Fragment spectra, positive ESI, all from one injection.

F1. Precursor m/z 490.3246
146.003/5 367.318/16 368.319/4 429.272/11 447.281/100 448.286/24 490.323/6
Ion formula C23H50NNaO6P+; adduct and structure open. This scan alone may not settle the call. It comes off at 388 s.

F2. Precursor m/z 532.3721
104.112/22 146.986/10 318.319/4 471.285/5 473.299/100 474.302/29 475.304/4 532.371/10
Likely the lipid LPC O-18:0 (C26H56NO6P, [M+Na]+). Estimated probability 0.79. It comes off at 394 s.
Peak assignments: 532.371: precursor; 473.299: C23H47NaO6P+ (loss of C3H9N); 146.986: C4H4O4P+

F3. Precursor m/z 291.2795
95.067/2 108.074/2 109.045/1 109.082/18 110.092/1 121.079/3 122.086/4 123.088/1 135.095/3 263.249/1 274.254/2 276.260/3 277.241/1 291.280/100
Tentative composition C19H35N2+. This scan alone may not settle the call. It comes off at 492 s.

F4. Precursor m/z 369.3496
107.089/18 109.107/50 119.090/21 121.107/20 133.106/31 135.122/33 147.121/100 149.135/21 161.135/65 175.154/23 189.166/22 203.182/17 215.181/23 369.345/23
Ion formula C27H45+; adduct and structure open. Much of the strong signal is not assigned to this ion. It comes off at 552 s.

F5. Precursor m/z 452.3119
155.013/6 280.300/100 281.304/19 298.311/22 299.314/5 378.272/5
A weak lead: LPE O-17:1, C22H46NO6P, [M+H]+. Estimated probability 0.63. It comes off at 375 s.
Peak assignments: 298.311: C19H40NO+; 280.300: C19H38N+

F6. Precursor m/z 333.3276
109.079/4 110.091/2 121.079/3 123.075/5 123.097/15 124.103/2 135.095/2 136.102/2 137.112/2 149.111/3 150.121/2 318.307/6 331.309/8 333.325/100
Tentative composition C22H41N2+. This scan alone may not settle the call. It comes off at 539 s.

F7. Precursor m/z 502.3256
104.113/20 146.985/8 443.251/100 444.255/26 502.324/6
Tentative composition C24H50NNaO6P+. This scan alone may not settle the call. It comes off at 348 s.

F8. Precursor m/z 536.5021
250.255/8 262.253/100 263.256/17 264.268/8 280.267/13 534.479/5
A weak lead: Cer 34:2;O2, C34H65NO3, [M+H]+. Estimated probability 0.54. It comes off at 542 s.
Peak assignments: 280.267: C18H34NO+; 264.268: C18H34N+; 262.253: C18H32N+; 250.255: C17H32N+

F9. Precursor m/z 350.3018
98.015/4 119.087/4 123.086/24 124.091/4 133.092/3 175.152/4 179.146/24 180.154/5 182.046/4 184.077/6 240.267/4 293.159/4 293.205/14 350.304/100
Ion formula C20H41NNaO2+; adduct and structure open. This ion alone may not settle the call. It comes off at 440 s.

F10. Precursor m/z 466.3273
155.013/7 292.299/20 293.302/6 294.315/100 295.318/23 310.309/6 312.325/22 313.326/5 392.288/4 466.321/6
Ion formula C23H49NO6P+; adduct and structure open. This scan alone may not settle the call. Estimated probability 0.95. It comes off at 385 s.
Peak assignments: 312.325: C20H42NO+; 294.315: C20H40N+

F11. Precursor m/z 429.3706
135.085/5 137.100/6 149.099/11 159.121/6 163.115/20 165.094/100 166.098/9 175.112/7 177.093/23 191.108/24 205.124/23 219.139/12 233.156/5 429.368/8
Ion formula C29H49O2+; adduct and structure open. This scan alone may not settle the call. Much of the strong signal is not assigned to this ion. It comes off at 529 s.

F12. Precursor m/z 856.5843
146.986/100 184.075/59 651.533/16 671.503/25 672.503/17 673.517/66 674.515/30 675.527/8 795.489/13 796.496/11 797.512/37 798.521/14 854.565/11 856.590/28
A weak lead: PC 40:6, C48H84NO8P, [M+Na]+. Estimated probability 0.53. It comes off at 490 s.
Peak assignments: 856.590: precursor; 797.512: C45H75NaO8P+ (loss of C3H9N)

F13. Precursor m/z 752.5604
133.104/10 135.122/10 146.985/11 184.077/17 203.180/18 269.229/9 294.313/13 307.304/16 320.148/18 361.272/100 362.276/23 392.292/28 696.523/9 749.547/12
Ion formula C43H79NO7P+; adduct and structure open. It comes off at 557 s.

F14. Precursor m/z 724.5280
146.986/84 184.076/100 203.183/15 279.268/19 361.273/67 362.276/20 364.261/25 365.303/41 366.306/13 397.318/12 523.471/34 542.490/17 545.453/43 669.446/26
Tentative composition C41H75NO7P+. Estimated probability 0.69. It comes off at 463 s.
Peak assignments: 523.471: C33H63O4+; 364.261: C18H39NO4P+; 361.273: C23H37O3+; 279.268: C19H35O+; 184.076: C12H10NO+; 146.986: C4H4O4P+

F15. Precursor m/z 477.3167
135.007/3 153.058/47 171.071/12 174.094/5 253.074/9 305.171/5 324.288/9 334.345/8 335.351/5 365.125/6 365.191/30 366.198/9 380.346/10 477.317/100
Tentative composition C26H46NaO6+. This scan alone may not settle the call. It comes off at 487 s.

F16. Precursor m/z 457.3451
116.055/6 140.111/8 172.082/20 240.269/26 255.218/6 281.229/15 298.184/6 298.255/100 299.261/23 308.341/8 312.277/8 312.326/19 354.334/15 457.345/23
Ion C25H49N2O3S+, likely [M+H]+ of C25H48N2O3S; structure open. It comes off at 468 s.

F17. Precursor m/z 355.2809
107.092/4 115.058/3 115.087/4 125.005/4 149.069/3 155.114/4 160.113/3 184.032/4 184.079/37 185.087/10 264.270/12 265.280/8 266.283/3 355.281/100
By mass alone: 115.087 C5H11N2O+. It comes off at 406 s.

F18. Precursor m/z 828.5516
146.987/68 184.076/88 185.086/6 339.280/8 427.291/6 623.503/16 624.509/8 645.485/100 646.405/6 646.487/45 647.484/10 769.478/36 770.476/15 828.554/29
A weak lead: PC 38:6, C46H80NO8P, [M+Na]+. Estimated probability 0.64. It comes off at 421 s.
Peak assignments: 828.554: precursor; 770.476: C42H70NNaO8P+ (loss of C4H10); 769.478: C43H71NaO8P+ (loss of C3H9N); 624.509: C35H72NNaO4P+; 184.076: C12H10NO+

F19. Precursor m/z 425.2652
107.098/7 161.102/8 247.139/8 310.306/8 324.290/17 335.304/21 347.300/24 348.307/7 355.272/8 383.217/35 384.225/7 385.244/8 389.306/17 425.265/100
Ion formula C20H42O7P+; adduct and structure open. This scan alone may not settle the call. It comes off at 411 s.

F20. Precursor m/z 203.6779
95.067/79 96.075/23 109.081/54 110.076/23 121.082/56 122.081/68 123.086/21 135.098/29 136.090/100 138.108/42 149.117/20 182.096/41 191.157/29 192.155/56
Not annotated. It comes off at 327 s.

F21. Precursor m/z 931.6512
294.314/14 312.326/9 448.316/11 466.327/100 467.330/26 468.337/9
Tentative composition C46H97N2O12P2+. Estimated probability 0.80. It comes off at 394 s.
Peak assignments: 312.326: C20H42NO+

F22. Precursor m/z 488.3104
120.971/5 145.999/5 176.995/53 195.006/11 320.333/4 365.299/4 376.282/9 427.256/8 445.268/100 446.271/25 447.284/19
A weak lead: LPE O-18:1, C23H48NO6P, [M+Na]+. Estimated probability 0.69. It comes off at 396 s.
Peak assignments: 447.284: C21H45NaO6P+ (loss of C2H3N); 445.268: C21H43NaO6P+ (loss of C2H5N); 145.999: C2H6NNaO3P+

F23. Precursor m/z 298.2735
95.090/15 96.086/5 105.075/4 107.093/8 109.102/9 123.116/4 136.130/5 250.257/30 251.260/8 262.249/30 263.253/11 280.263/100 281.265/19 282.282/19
Ion C18H36NO2+, likely [M+H]+ of C18H35NO2; structure open. It comes off at 308 s.

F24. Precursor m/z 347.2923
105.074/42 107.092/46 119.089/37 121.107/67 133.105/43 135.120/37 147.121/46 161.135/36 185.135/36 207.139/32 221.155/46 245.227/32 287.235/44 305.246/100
Tentative composition C23H39O2+. This scan alone may not settle the call. Much of the strong signal is not assigned to this ion. It comes off at 498 s.

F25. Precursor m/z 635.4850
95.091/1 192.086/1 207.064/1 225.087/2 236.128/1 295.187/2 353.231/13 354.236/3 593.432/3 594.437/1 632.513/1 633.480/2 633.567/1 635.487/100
Ion C36H68NaO7+, likely [M+Na]+ of C36H68O7; structure open. This scan alone may not settle the call. Estimated probability 0.72. It comes off at 557 s.
Peak assignments: 635.487: precursor; 353.231: C18H34NaO5+; 295.187: C15H28NaO4+; 207.064: C9H12NaO4+

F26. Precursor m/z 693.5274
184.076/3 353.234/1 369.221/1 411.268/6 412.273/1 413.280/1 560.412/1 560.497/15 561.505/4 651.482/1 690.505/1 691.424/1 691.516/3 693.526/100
Likely inorganic or metal-containing ion. This scan alone may not settle the call. Estimated probability 0.70. It comes off at 565 s.

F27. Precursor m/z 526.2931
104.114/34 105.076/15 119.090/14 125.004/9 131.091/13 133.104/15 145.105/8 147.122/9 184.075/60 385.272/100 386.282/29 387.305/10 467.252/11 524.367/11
Ion formula C27H45NO7P+; adduct and structure open. It comes off at 342 s.

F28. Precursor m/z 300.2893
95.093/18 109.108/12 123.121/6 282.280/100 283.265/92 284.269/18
Ion formula C18H38NO2+; adduct and structure open. This scan alone may not settle the call. Estimated probability 0.97. It comes off at 404 s.
Peak assignments: 283.265: C18H35O2+ (loss of NH3); 282.280: C18H36NO+ (loss of H2O)

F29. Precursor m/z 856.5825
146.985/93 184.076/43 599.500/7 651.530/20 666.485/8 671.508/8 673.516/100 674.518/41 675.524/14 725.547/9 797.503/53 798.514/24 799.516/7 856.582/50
A weak lead: PC 40:6, C48H84NO8P, [M+Na]+. This scan alone may not settle the call. Estimated probability 0.52. It comes off at 518 s.
Peak assignments: 856.582: precursor; 798.514: C44H74NNaO8P+ (loss of C4H10); 184.076: C12H10NO+; 146.985: C4H4O4P+

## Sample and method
Source given for the study: animalia
MS platform: maXis
Preparation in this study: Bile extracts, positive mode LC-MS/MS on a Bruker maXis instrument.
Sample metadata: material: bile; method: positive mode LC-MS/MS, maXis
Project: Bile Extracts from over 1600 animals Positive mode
